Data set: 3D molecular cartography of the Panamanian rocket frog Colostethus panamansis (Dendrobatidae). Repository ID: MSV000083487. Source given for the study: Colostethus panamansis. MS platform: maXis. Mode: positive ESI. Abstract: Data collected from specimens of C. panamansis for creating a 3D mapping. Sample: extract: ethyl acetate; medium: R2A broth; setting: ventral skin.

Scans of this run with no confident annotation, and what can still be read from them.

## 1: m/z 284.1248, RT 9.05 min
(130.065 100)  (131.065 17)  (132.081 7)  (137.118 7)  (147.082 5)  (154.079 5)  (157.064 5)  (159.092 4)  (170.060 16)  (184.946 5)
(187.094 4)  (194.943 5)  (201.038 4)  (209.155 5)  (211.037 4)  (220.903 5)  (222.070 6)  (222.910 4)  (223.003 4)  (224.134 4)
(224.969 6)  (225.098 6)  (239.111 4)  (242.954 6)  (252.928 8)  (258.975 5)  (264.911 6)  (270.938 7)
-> Ion formula probably C15H19NNaO3+. Another ion of the same compound would help confirm this. (p = 0.75)

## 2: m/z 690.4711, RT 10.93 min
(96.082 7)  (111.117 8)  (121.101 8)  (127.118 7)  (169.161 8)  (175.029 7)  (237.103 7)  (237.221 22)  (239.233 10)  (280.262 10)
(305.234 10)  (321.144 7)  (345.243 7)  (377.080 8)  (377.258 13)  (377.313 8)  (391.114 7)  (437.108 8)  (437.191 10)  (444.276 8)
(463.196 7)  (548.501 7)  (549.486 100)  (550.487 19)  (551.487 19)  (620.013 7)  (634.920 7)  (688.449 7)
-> Low-mass fragments fit 111.117 C8H15+, 96.082 C6H10N+. Formula candidates: C36H69NO9P+ (score 0.25, explains 84%). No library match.

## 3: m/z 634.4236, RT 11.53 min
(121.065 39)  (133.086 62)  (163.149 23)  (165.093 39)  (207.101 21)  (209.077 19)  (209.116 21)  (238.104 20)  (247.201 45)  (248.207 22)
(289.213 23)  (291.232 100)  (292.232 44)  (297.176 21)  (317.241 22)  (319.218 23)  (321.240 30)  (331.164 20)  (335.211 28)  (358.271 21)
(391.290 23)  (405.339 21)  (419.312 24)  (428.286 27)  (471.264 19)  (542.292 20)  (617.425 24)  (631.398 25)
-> Low-mass fragments fit 163.149 C12H19+. Formula: undetermined. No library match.

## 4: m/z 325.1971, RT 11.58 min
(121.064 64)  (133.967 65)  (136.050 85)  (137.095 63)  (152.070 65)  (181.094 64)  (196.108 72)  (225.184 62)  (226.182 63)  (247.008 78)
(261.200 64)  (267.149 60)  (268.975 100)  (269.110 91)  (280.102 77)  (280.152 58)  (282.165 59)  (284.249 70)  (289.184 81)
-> Ion formula probably C18H29O5+. This spectrum alone may not be enough to confirm it.

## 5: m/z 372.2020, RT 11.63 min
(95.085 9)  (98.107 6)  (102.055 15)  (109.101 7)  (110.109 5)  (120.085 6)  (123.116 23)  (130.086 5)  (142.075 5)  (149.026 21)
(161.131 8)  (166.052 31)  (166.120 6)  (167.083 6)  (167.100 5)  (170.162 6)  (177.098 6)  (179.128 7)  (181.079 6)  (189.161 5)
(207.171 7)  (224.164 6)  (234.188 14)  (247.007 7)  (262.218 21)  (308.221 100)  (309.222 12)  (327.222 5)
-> Low-mass fragments fit 102.055 C4H8NO2+. Formula: undetermined. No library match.

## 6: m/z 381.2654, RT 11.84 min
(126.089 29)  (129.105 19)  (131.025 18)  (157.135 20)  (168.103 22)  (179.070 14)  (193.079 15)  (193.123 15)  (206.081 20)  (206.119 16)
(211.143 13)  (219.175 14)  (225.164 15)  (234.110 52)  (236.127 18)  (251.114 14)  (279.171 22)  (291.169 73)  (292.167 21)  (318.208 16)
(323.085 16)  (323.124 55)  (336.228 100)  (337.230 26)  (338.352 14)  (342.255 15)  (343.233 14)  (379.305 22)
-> Low-mass fragments fit 157.135 C8H17N2O+. Formula: undetermined. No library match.

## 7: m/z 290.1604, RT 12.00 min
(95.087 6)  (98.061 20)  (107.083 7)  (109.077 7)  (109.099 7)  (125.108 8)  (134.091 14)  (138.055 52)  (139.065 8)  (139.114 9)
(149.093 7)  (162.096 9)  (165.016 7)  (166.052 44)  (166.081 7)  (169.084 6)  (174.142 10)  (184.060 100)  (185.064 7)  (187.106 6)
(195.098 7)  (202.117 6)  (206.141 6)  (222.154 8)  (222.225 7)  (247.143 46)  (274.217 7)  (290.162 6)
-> Low-mass fragments fit 139.114 C9H15O+, 109.077 C6H9N2+, 95.087 C7H11+. Formula: undetermined. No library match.

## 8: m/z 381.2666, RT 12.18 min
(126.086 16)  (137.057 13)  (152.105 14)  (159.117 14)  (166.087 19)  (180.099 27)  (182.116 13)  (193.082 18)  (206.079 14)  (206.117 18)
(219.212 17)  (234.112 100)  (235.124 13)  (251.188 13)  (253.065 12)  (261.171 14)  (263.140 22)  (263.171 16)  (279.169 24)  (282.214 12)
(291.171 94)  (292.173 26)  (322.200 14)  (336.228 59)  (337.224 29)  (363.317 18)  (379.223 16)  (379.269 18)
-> Losses from the precursor: C6H10O5 to 219.212. Formula: undetermined. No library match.

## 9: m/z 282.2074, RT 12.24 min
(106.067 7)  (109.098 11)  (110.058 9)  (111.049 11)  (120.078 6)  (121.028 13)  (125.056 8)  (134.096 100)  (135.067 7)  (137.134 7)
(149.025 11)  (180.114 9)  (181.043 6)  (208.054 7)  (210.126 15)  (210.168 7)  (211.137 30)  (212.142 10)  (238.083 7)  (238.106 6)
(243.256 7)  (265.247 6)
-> Formula candidates: C16H28NO3+ (score 0.69, explains 67%). Top candidate: [M+H]+ of C16H27NO3. Assuming C16H28NO3+: assigned ions: 134.096 C9H12N+, 121.028 C7H5O2+. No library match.

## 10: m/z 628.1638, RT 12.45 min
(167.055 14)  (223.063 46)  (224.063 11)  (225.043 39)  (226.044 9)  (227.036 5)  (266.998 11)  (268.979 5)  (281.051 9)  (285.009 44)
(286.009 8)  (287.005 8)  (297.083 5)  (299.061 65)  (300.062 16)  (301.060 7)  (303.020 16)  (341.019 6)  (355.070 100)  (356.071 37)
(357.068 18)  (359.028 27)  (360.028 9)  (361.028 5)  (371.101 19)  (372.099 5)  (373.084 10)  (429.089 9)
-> Reads as siloxane background ion. (p = 0.95)

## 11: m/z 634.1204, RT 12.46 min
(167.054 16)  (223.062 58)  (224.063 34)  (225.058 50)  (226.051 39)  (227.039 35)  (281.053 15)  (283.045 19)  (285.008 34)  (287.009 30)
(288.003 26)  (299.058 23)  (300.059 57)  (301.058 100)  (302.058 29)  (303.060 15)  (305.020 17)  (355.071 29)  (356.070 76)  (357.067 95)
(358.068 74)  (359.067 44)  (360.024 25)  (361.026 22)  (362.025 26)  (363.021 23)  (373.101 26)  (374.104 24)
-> Formula: undetermined. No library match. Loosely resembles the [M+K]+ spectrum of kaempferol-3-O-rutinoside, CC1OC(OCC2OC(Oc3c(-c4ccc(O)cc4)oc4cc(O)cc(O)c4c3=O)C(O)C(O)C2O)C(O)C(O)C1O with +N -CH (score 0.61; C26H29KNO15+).

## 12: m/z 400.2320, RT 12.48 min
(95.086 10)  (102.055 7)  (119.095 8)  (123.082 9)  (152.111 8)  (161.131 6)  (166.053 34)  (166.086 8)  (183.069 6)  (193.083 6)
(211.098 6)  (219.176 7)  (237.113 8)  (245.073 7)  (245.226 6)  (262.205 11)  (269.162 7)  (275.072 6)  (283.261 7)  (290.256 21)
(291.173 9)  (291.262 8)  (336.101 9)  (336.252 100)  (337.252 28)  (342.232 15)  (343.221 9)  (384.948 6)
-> Low-mass fragments fit 102.055 C4H8NO2+, 95.086 C7H11+. Formula: undetermined. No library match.

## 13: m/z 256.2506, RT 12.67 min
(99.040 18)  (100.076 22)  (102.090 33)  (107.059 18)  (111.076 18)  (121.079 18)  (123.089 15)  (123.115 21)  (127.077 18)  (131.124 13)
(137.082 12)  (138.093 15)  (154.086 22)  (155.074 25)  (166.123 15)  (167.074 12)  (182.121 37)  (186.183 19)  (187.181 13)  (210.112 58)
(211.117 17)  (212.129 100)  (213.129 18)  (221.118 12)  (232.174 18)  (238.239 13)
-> Losses from the precursor: H2O to 238.239. Formula: undetermined. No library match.

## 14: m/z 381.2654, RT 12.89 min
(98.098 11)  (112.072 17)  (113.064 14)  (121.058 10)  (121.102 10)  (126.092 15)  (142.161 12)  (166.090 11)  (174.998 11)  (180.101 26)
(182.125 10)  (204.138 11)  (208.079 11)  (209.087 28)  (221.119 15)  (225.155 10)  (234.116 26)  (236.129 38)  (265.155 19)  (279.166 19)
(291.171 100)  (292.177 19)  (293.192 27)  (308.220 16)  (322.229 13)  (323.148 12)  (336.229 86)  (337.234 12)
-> Low-mass fragments fit 142.161 C9H20N+, 121.102 C9H13+, 98.098 C6H12N+. Formula: undetermined. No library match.

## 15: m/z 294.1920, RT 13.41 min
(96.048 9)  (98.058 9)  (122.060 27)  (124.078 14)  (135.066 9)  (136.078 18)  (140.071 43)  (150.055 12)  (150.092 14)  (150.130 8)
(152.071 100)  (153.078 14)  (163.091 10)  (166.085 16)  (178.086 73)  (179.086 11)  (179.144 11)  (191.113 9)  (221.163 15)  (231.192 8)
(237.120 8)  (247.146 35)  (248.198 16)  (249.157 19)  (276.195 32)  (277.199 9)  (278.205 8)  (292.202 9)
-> Low-mass fragments fit 124.078 C7H10NO+. Formula candidates: C13H28NO6+ (score 0.25, explains 73%). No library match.
